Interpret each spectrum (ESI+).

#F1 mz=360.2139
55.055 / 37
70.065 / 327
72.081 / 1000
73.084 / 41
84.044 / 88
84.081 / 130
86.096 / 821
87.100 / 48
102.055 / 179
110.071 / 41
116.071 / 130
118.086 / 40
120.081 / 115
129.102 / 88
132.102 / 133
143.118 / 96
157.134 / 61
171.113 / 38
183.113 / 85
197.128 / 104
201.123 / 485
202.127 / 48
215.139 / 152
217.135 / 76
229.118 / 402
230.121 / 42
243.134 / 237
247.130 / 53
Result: Best ion formula, uncertain: C16H30N3O6+. A better scan would help confirm this. Retention 119 s.
Assigned peaks: 70.065 = C4H8N+; 72.081 = C4H10N+; 84.044 = C4H6NO+; 84.081 = C5H10N+; 86.096 = C5H12N+; 102.055 = C4H8NO2+; 110.071 = C5H8N3+; 116.071 = C5H10NO2+; 118.086 = C5H12NO2+; 132.102 = C6H14NO2+; 143.118 = C7H15N2O+; 157.134 = C8H17N2O+; 183.113 = C9H15N2O2+; 197.128 = C10H17N2O2+; 201.123 = C9H17N2O3+; 215.139 = C10H19N2O3+; 217.135 = C13H17N2O+; 229.118 = C10H17N2O4+; 243.134 = C11H19N2O4+; 247.130 = C10H19N2O5+

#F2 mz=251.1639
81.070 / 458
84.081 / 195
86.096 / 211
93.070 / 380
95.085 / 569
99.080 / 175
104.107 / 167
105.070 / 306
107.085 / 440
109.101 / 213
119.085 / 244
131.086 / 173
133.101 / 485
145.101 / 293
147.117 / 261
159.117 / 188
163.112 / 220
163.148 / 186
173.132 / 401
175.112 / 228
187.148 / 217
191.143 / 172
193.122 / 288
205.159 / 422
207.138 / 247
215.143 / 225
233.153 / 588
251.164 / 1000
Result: Precursor loses H2O to 233.153, 2 H2O to 215.143, CH2O2 to 205.159, CH2O2 + H2O to 187.148. Small ions: 173.132 C13H17+, 163.148 C12H19+, 159.117 C12H15+, 147.117 C11H15+, 145.101 C11H13+, 133.101 C10H13+, 131.086 C10H11+, 119.085 C9H11+, 109.101 C8H13+, 107.085 C8H11+, 105.070 C8H9+, 104.107 C5H14NO+, 95.085 C7H11+, 93.070 C7H9+, 86.096 C5H12N+, 84.081 C5H10N+, 81.070 C6H9+. Possible markers: 104.107 (choline), 86.096 (leucine or isoleucine immonium), 84.081 (lysine or pipecolate immonium). Retention 119 s.

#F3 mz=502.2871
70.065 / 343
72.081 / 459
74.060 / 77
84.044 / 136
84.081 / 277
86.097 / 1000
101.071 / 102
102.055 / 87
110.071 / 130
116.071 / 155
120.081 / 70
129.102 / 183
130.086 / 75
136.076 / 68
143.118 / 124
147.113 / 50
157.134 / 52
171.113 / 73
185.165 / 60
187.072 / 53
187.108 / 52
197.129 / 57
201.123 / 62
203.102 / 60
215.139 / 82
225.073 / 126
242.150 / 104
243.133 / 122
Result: Best ion formula, uncertain: C22H40N5O8+. Retention 120 s.
Assigned peaks: 70.065 = C4H8N+; 72.081 = C4H10N+; 74.060 = C3H8NO+; 84.044 = C4H6NO+; 84.081 = C5H10N+; 86.097 = C5H12N+; 101.071 = C4H9N2O+; 102.055 = C4H8NO2+; 110.071 = C5H8N3+; 116.071 = C5H10NO2+; 136.076 = C8H10NO+; 143.118 = C7H15N2O+; 147.113 = C6H15N2O2+; 157.134 = C8H17N2O+; 171.113 = C8H15N2O2+; 185.165 = C10H21N2O+; 187.072 = C7H11N2O4+; 187.108 = C8H15N2O3+; 197.129 = C10H17N2O2+; 201.123 = C9H17N2O3+; 203.102 = C8H15N2O4+; 215.139 = C10H19N2O3+; 225.073 = C9H11N3O4+•; 242.150 = C11H20N3O3+; 243.133 = C11H19N2O4+

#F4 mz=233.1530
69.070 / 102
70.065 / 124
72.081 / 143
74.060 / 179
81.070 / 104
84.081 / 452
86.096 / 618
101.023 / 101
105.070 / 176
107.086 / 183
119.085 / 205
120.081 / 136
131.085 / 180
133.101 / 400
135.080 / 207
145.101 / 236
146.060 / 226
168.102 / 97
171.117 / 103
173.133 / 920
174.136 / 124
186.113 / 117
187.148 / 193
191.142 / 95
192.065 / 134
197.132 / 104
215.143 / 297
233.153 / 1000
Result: Precursor loses H2O to 215.143, 2 H2O to 197.132, CH2O2 to 187.148, C2H4O2 to 173.133. Small ions: 173.133 C13H17+, 171.117 C13H15+, 145.101 C11H13+, 133.101 C10H13+, 131.085 C10H11+, 119.085 C9H11+, 107.086 C8H11+, 105.070 C8H9+, 86.096 C5H12N+, 84.081 C5H10N+, 81.070 C6H9+, 72.081 C4H10N+, 70.065 C4H8N+, 69.070 C5H9+. Possible markers: 86.096 (leucine or isoleucine immonium), 84.081 (lysine or pipecolate immonium). Retention 120 s.

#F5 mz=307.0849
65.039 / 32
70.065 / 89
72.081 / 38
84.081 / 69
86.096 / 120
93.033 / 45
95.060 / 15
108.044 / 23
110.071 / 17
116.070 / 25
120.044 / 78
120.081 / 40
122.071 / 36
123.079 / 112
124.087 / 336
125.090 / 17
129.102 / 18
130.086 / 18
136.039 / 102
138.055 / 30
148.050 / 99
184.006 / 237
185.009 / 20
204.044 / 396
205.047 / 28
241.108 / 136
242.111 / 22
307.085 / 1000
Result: Likely Cc1cc(C)nc(NS(=O)(=O)c2ccc(NC=O)cc2)n1 (C13H14N4O3S, [M+H]+). Retention 120 s.
Ranked candidates for C13H14N4O3S [M+H]+: Cc1cc(C)nc(NS(=O)(=O)c2ccc(NC=O)cc2)n1 0.71; none of these 0.29
Assigned peaks: 65.039 = C5H5+; 70.065 = C4H8N+; 72.081 = C4H10N+; 84.081 = C5H10N+; 93.033 = C6H5O+; 108.044 = C6H6NO+; 110.071 = C5H8N3+; 116.070 = C5H10NO2+; 120.044 = C7H6NO+; 122.071 = C6H8N3+; 123.079 = C6H9N3+•; 124.087 = C6H10N3+; 136.039 = C7H6NO2+; 138.055 = C7H8NO2+; 148.050 = C7H6N3O+; 184.006 = C7H6NO3S+; 204.044 = C6H10N3O3S+; 241.108 = C13H13N4O+ (loss of H2O2S); 307.085 = C13H15N4O3S+ precursor

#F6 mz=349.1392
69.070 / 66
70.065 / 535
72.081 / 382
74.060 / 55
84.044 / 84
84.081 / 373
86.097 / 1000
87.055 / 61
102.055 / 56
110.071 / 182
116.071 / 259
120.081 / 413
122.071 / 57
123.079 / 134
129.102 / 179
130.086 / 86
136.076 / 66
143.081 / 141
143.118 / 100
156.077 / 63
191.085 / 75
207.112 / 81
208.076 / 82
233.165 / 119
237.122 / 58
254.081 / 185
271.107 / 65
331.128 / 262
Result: Precursor loses H2O to 331.128. Candidate ion formulas, none certain: C17H21N2O6+, score 0.86; C18H17N6O2+, score 0.09. Top candidate: [M+H]+ of C17H20N2O6. Assuming C17H21N2O6+: assigned ions: 331.128 C17H19N2O5+, 271.107 C15H15N2O3+, 254.081 C15H12NO3+, 237.122 C12H17N2O3+, 233.165 C14H21N2O+, 208.076 C14H10NO+, 207.112 C11H15N2O2+, 191.085 C15H11+, 143.118 C7H15N2O+, 143.081 C6H11N2O2+, 136.076 C8H10NO+, 116.071 C5H10NO2+, 102.055 C4H8NO2+, 87.055 C3H7N2O+, 86.097 C5H12N+, 84.081 C5H10N+, 84.044 C4H6NO+, 74.060 C3H8NO+, 72.081 C4H10N+, 70.065 C4H8N+, 69.070 C5H9+. Retention 121 s.

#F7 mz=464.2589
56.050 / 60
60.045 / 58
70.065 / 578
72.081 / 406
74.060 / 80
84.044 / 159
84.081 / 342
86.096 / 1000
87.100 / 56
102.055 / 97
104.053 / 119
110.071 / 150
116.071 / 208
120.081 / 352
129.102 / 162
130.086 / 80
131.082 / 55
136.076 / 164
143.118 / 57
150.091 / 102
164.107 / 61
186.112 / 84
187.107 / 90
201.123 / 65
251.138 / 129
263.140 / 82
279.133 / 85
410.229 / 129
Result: Precursor loses 3 H2O to 410.229. Small ions: 116.071 C5H10NO2+, 102.055 C4H8NO2+, 86.096 C5H12N+, 84.081 C5H10N+, 84.044 C4H6NO+, 74.060 C3H8NO+, 72.081 C4H10N+, 70.065 C4H8N+, 60.045 C2H6NO+, 56.050 C3H6N+. Possible markers: 86.096 (leucine or isoleucine immonium), 84.081 (lysine or pipecolate immonium), 84.044 (glutamate or glutamine fragment). Retention 121 s.

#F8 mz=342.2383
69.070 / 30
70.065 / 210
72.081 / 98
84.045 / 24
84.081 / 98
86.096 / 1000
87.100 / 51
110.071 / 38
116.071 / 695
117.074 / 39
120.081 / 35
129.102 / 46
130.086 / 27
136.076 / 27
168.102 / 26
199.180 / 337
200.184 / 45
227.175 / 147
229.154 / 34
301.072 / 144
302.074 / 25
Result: Tentatively Ile-Ile-Pro, CCC(C)C(N)C(=O)NC(C(=O)N1CCCC1C(=O)O)C(C)CC or a related isomer (C17H31N3O4, [M+H]+). Retention 121 s.
Ranked candidates for C17H31N3O4 [M+H]+: Ile-Ile-Pro, CCC(C)C(N)C(=O)NC(C(=O)N1CCCC1C(=O)O)C(C)CC 0.25; Ile-Leu-Pro, CCC(C)C(N)C(=O)NC(CC(C)C)C(=O)N1CCCC1C(=O)O 0.08; Leu-Ile-Pro, CCC(C)C(NC(=O)C(N)CC(C)C)C(=O)N1CCCC1C(=O)O 0.05; Leu-Leu-Pro, CC(C)CC(N)C(=O)NC(CC(C)C)C(=O)N1CCCC1C(=O)O 0.05; none of these 0.57
Assigned peaks: 70.065 = C4H8N+; 72.081 = C4H10N+; 84.081 = C5H10N+; 86.096 = C5H12N+; 116.071 = C5H10NO2+; 199.180 = C11H23N2O+; 227.175 = C12H23N2O2+

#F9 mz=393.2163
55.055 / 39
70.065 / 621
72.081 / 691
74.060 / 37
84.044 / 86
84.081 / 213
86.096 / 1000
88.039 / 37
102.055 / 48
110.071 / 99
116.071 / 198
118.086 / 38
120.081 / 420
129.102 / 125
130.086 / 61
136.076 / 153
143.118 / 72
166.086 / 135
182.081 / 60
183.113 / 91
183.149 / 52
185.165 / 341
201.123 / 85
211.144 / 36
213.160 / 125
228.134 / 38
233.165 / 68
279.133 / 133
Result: [M+H]+ of C19H28N4O5; probably Val-Gln-Phe, CC(C)C(N)C(=O)NC(CCC(N)=O)C(=O)NC(Cc1ccccc1)C(=O)O or a near isomer. Retention 122 s.
Ranked candidates for C19H28N4O5 [M+H]+: Val-Gln-Phe, CC(C)C(N)C(=O)NC(CCC(N)=O)C(=O)NC(Cc1ccccc1)C(=O)O 0.71; none of these 0.29
Assigned peaks: 70.065 = C4H8N+; 72.081 = C4H10N+; 84.044 = C4H6NO+; 84.081 = C5H10N+; 86.096 = C5H12N+; 102.055 = C4H8NO2+; 110.071 = C5H8N3+; 116.071 = C5H10NO2+; 136.076 = C8H10NO+; 143.118 = C7H15N2O+; 166.086 = C9H12NO2+; 182.081 = C9H12NO3+; 183.113 = C9H15N2O2+; 183.149 = C10H19N2O+; 185.165 = C10H21N2O+; 201.123 = C9H17N2O3+; 213.160 = C11H21N2O2+; 233.165 = C14H21N2O+; 279.133 = C14H19N2O4+

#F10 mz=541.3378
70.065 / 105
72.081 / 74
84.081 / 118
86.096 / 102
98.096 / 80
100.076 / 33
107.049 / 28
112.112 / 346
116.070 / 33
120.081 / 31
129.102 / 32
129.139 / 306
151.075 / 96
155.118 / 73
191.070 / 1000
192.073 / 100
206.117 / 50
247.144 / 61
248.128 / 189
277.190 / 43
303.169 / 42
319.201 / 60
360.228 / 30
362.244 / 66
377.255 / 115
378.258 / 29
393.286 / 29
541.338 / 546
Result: Likely formula C30H44N4O5 ([M+H]+, ion C30H45N4O5+). Retention 122 s.
Assigned peaks: 70.065 = C4H8N+; 72.081 = C4H10N+; 84.081 = C5H10N+; 86.096 = C5H12N+; 98.096 = C6H12N+; 112.112 = C7H14N+; 129.139 = C7H17N2+; 151.075 = C9H11O2+; 155.118 = C8H15N2O+; 191.070 = C11H11O3+; 206.117 = C12H16NO2+; 247.144 = C14H19N2O2+; 248.128 = C14H18NO3+; 277.190 = C16H25N2O2+; 303.169 = C17H23N2O3+; 319.201 = C18H27N2O3+; 362.244 = C20H32N3O3+; 377.255 = C20H33N4O3+; 541.338 = C30H45N4O5+ precursor

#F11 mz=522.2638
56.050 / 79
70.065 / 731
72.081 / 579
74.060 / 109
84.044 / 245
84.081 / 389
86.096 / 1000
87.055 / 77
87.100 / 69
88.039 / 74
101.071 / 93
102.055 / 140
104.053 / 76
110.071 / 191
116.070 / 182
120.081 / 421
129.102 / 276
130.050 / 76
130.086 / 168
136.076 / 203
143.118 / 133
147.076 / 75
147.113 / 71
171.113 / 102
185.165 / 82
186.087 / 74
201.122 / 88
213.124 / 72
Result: Small ions: 147.113 C6H15N2O2+, 130.050 C5H8NO3+, 116.070 C5H10NO2+, 102.055 C4H8NO2+, 101.071 C4H9N2O+, 88.039 C3H6NO2+, 87.055 C3H7N2O+, 86.096 C5H12N+, 84.081 C5H10N+, 84.044 C4H6NO+, 74.060 C3H8NO+, 72.081 C4H10N+, 70.065 C4H8N+, 56.050 C3H6N+. Possible markers: 86.096 (leucine or isoleucine immonium), 84.081 (lysine or pipecolate immonium), 84.044 (glutamate or glutamine fragment). Retention 123 s.

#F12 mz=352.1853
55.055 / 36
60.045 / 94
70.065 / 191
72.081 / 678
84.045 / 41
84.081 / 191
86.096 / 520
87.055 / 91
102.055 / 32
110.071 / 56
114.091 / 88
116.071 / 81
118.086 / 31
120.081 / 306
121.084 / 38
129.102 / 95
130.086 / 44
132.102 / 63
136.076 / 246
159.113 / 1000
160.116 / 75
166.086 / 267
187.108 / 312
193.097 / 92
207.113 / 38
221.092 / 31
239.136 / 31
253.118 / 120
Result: Tentatively Val-Ser-Phe, CC(C)C(N)C(=O)NC(CO)C(=O)NC(Cc1ccccc1)C(=O)O or a related isomer (C17H25N3O5, [M+H]+). Retention 124 s.
Ranked candidates for C17H25N3O5 [M+H]+: Val-Ser-Phe, CC(C)C(N)C(=O)NC(CO)C(=O)NC(Cc1ccccc1)C(=O)O 0.70; Ser-Val-Phe, CC(C)C(NC(=O)C(N)CO)C(=O)NC(Cc1ccccc1)C(=O)O 0.04; none of these 0.26
Assigned peaks: 60.045 = C2H6NO+; 70.065 = C4H8N+; 72.081 = C4H10N+; 84.045 = C4H6NO+; 84.081 = C5H10N+; 86.096 = C5H12N+; 87.055 = C3H7N2O+; 110.071 = C5H8N3+; 114.091 = C6H12NO+; 116.071 = C5H10NO2+; 132.102 = C6H14NO2+; 136.076 = C8H10NO+; 159.113 = C7H15N2O2+; 166.086 = C9H12NO2+; 187.108 = C8H15N2O3+; 193.097 = C10H13N2O2+; 253.118 = C12H17N2O4+ (loss of C5H9NO)

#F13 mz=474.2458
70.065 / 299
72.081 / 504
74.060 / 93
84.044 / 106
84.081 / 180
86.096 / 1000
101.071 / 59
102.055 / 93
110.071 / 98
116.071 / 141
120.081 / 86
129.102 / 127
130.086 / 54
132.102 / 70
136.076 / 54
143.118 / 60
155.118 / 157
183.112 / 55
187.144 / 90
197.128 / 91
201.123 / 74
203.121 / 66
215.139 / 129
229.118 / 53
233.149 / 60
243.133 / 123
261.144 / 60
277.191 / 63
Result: Small ions: 116.071 C5H10NO2+, 102.055 C4H8NO2+, 101.071 C4H9N2O+, 86.096 C5H12N+, 84.081 C5H10N+, 84.044 C4H6NO+, 74.060 C3H8NO+, 72.081 C4H10N+, 70.065 C4H8N+. Possible markers: 86.096 (leucine or isoleucine immonium), 84.081 (lysine or pipecolate immonium), 70.065 (proline immonium). Retention 124 s.

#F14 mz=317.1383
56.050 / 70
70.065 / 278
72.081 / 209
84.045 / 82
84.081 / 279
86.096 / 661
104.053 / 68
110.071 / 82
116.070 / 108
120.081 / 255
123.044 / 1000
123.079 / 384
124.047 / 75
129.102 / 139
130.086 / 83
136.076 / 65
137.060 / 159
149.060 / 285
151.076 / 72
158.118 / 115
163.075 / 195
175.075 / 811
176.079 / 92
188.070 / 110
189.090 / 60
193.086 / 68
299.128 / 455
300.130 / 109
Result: Precursor loses H2O to 299.128. Small ions: 116.070 C5H10NO2+, 86.096 C5H12N+, 84.081 C5H10N+, 84.045 C4H6NO+, 72.081 C4H10N+, 70.065 C4H8N+, 56.050 C3H6N+. Possible markers: 86.096 (leucine or isoleucine immonium), 84.081 (lysine or pipecolate immonium), 70.065 (proline immonium). Candidate ion formulas, none certain: C12H22N4O4P+, score 0.10. Retention 124 s.

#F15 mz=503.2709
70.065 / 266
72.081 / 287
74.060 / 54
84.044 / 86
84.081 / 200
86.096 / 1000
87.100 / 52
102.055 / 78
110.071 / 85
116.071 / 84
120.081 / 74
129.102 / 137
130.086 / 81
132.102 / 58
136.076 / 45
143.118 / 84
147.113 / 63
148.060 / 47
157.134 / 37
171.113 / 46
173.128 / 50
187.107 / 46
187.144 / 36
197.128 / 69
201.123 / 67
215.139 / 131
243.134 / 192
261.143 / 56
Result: Best ion formula, uncertain: C22H39N4O9+. Retention 124 s.
Assigned peaks: 70.065 = C4H8N+; 72.081 = C4H10N+; 74.060 = C3H8NO+; 84.044 = C4H6NO+; 84.081 = C5H10N+; 86.096 = C5H12N+; 102.055 = C4H8NO2+; 110.071 = C5H8N3+; 116.071 = C5H10NO2+; 132.102 = C6H14NO2+; 136.076 = C8H10NO+; 143.118 = C7H15N2O+; 147.113 = C6H15N2O2+; 148.060 = C5H10NO4+; 171.113 = C8H15N2O2+; 173.128 = C8H17N2O2+; 187.107 = C8H15N2O3+; 197.128 = C10H17N2O2+; 201.123 = C9H17N2O3+; 215.139 = C10H19N2O3+; 243.134 = C11H19N2O4+; 261.143 = C11H21N2O5+

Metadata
Organism or sample type: Mus musculus
Instrument: Q Exactive
Study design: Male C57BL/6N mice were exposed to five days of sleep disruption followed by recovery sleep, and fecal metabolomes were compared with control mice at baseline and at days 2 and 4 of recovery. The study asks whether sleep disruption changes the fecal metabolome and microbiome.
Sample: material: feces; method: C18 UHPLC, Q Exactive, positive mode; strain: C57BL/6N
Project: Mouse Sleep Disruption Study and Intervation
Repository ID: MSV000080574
